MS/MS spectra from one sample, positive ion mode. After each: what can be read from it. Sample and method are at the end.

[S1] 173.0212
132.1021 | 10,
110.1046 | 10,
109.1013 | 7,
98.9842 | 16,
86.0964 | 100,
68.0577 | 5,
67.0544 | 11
No annotation. RT 9.9 min.

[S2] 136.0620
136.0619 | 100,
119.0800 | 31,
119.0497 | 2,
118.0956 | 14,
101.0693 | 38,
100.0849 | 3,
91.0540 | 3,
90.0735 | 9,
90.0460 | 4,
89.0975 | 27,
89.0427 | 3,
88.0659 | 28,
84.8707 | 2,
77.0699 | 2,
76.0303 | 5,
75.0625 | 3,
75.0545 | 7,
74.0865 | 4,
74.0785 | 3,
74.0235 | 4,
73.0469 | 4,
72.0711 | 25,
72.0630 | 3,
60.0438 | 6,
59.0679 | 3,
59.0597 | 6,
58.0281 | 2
Ion formula probably C5H6N5+. Some main peaks are unassigned, so the spectrum may be mixed. RT 10.0 min.

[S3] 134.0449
134.0450 | 5 [C4H8NO4+ precursor],
117.0642 | 13,
116.0802 | 32,
116.0343 | 8 [C4H6NO3+ loss of H2O],
105.0926 | 19,
98.0964 | 8,
98.0695 | 5,
88.0658 | 6,
88.0393 | 71 [C3H6NO2+ loss of CH2O2],
87.0820 | 87,
86.0962 | 10,
86.0503 | 5,
85.0664 | 6,
74.0237 | 100 [C2H4NO2+ loss of C2H4O2],
59.0679 | 4
Likely Aspartic acid, NC(CC(=O)O)C(=O)O (C4H7NO4, [M+H]+). Likely class: Carboxylic acids and derivatives. Confidence 0.88. RT 10.0 min.
Structure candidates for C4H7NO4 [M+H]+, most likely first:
  Aspartic acid, NC(CC(=O)O)C(=O)O 88%
  something else 12%

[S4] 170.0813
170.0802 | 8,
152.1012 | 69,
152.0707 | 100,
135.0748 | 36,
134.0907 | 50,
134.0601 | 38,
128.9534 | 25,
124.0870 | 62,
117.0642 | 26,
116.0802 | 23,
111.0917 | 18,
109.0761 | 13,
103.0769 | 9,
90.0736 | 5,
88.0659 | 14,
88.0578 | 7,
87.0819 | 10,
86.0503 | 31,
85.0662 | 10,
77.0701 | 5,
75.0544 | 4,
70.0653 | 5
C8H12NO3+; most likely C8H11NO3 as [M+H]+. No structure assigned. Some main peaks are unassigned, so the spectrum may be mixed. RT 10.0 min.

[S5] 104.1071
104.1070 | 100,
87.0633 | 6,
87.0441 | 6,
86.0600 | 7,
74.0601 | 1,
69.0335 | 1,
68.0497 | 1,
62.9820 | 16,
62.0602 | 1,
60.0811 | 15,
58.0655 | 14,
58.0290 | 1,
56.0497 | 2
Composition C5H14NO+; not identified further. RT 10.0 min.

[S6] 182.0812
182.0806 | 38 [C9H12NO3+ precursor],
154.0862 | 95 [C8H12NO2+ loss of CO],
144.0671 | 21,
138.0933 | 23,
136.0866 | 18,
136.0759 | 57 [C8H10NO+ loss of CH2O2],
103.0763 | 32,
100.1122 | 100,
93.0696 | 18 [C7H9+ loss of C2H3NO3],
86.0601 | 38 [C4H8NO+ loss of C5H4O2],
83.0855 | 100 [C6H11+ loss of C3HNO3],
81.0445 | 28,
69.0337 | 19 [C4H5O+],
59.0493 | 22 [C3H7O+],
55.0547 | 32 [C4H7+],
51.0596 | 15
Composition C9H12NO3+; not identified further. Confidence 1.00. RT 10.0 min.
Structure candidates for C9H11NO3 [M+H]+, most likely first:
  Tyrosine, NC(Cc1ccc(O)cc1)C(=O)O 15%
  CC12C(=O)N=C(O)C1C1CCC2O1 5%
  something else 80%

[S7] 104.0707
104.0707 | 22 [C4H10NO2+ precursor],
87.0821 | 5,
87.0631 | 33,
87.0442 | 36 [C4H7O2+ loss of NH3],
86.0601 | 38 [C4H8NO+ loss of H2O],
74.0601 | 4 [C3H8NO+ loss of CH2O],
69.0335 | 10 [C4H5O+ loss of H2O + NH3],
68.0495 | 7 [C4H6N+ loss of 2 H2O],
62.9820 | 86,
62.0602 | 6 [C2H8NO+ loss of C2H2O],
61.0109 | 4,
60.0811 | 80 [C3H10N+ loss of CO2],
58.0655 | 100 [C3H8N+ loss of CH2O2],
58.0290 | 6 [C2H4NO+ loss of C2H6O],
57.0339 | 4 [C3H5O+ loss of CH5NO],
56.0499 | 16 [C3H6N+ loss of CH4O2]
C4H10NO2+; most likely C4H9NO2 as [M+H]+. No structure assigned. Confidence 0.87. RT 10.1 min.

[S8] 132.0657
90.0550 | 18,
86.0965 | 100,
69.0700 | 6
C5H10NO3+; most likely C5H9NO3 as [M+H]+. No structure assigned. Some main peaks are unassigned, so the spectrum may be mixed. RT 10.2 min.

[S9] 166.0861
166.0858 | 6 [C9H12NO2+ precursor],
124.0867 | 11,
120.0809 | 100 [C8H10N+ loss of CH2O2],
87.0443 | 14 [C4H7O2+ loss of C5H5N],
73.0647 | 5 [C4H9O+ loss of C5H3NO]
Tentatively Phenylalanine, NC(Cc1ccccc1)C(=O)O or a related isomer (C9H11NO2, [M+H]+). Likely class: Carboxylic acids and derivatives. Confidence 0.57. RT 10.3 min.
Structure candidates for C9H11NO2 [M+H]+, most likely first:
  Phenylalanine, NC(Cc1ccccc1)C(=O)O 45%
  something else 55%

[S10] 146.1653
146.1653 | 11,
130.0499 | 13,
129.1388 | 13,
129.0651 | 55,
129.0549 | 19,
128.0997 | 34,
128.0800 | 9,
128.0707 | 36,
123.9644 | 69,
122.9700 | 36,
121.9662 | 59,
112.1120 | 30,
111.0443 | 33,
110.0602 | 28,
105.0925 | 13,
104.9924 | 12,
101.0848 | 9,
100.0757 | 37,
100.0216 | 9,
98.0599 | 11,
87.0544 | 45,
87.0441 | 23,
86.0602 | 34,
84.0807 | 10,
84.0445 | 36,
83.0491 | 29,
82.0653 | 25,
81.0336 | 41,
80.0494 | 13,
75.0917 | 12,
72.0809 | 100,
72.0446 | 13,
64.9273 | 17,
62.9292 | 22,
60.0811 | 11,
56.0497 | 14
[M+H]+ of C7H19N3; best candidate, uncertain: spermidine, NCCCCNCCCN. Some main peaks are unassigned, so the spectrum may be mixed. RT 10.3 min.

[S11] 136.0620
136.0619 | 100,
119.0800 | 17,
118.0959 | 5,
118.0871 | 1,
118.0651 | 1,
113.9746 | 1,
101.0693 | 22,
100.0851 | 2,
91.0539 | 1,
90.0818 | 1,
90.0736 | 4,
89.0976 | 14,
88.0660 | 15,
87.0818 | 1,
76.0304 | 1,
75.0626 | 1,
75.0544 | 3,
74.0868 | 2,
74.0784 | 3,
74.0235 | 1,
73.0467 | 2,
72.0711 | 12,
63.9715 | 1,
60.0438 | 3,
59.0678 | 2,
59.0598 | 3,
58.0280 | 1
Ion formula probably C5H6N5+. RT 10.4 min.

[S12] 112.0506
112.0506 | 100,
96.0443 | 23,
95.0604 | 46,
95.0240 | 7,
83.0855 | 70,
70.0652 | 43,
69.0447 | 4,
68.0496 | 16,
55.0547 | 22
C4H6N3O+; most likely C4H5N3O as [M+H]+. No structure assigned. RT 10.4 min.

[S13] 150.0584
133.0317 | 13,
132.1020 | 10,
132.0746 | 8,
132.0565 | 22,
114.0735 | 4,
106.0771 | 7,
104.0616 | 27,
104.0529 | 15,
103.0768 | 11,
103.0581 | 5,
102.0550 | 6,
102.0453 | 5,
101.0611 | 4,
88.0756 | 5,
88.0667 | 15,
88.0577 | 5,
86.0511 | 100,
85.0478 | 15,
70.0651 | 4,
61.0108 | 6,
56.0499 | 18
Ion formula probably C5H12NO2S+. Some main peaks are unassigned, so the spectrum may be mixed. RT 10.4 min.

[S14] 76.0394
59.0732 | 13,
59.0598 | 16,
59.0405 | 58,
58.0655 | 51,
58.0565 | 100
Composition C2H6NO2+; not identified further. Some main peaks are unassigned, so the spectrum may be mixed. RT 10.4 min.

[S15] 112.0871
112.0869 | 100 [C5H10N3+ precursor],
96.0445 | 16,
95.0604 | 28 [C5H7N2+ loss of NH3],
95.0241 | 3,
84.0810 | 3,
83.0855 | 43,
70.0652 | 34 [C4H8N+ loss of CH2N2],
69.0449 | 3 [C3H5N2+ loss of C2H5N],
68.0496 | 10 [C4H6N+ loss of CH4N2],
55.0546 | 16 [C4H7+ loss of CH3N3]
C5H10N3+; most likely C5H9N3 as [M+H]+. No structure assigned. Confidence 0.96. RT 10.4 min.
Structure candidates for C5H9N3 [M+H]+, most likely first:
  2,5-dihydropyrrole-1-carboximidamide, N=C(N)N1CC=CC1 23%
  5-imino-3,4-dihydro-2H-pyridin-6-amine, N=C1CCCN=C1N 13%
  6-methyl-4,5-dihydropyrimidin-2-amine, CC1=NC(N)=NCC1 7%
  something else 57%

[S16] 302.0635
266.0971 | 21,
261.0881 | 7,
238.1030 | 8,
220.0911 | 10,
217.0723 | 27,
206.0758 | 7,
206.0213 | 37 [C6H9NO5P+ loss of C2H8O4],
199.0617 | 21,
171.0669 | 12,
168.0656 | 28,
167.0883 | 8,
160.0704 | 6,
150.0551 | 15 [C8H8NO2+],
149.0779 | 21,
147.0482 | 11,
144.0656 | 7 [C6H10NO3+],
140.9950 | 7 [C2H6O5P+],
138.0551 | 18 [C7H8NO2+],
134.0449 | 29 [C4H8NO4+],
133.0591 | 18,
129.0376 | 17,
126.0551 | 100 [C6H8NO2+],
118.0409 | 5,
117.0558 | 8,
116.0344 | 11 [C4H6NO3+],
109.0284 | 12 [C6H5O2+],
108.0444 | 21 [C6H6NO+],
102.0453 | 31,
101.0428 | 6,
98.0601 | 15 [C5H8NO+],
89.0420 | 11,
88.0394 | 22 [C3H6NO2+],
84.0445 | 21 [C4H6NO+],
74.0236 | 7 [C2H4NO2+],
73.0469 | 9,
59.0607 | 9
[M+H]+ of C8H16NO9P; best candidate, uncertain: N-Acetyl-D-Glucosamine 6-Phosphate, CC(=O)NC1C(O)OC(COP(=O)(O)O)C(O)C1O. Confidence 0.59. RT 10.5 min.
Structure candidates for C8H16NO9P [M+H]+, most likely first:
  N-Acetyl-D-Glucosamine 6-Phosphate, CC(=O)NC1C(O)OC(COP(=O)(O)O)C(O)C1O 59%
  CC(=O)NC(C=O)C(O)C(O)C(O)COP(=O)(O)O 7%
  something else 34%

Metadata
Source: Mus musculus
Mass spectrometer: Q Exactive
Sample: method: Q Exactive; 13C6-glucose labelling; material: bone marrow-derived macrophages
Title: Hexokinase BMDM Metabolomics fully labeled carbon glucose
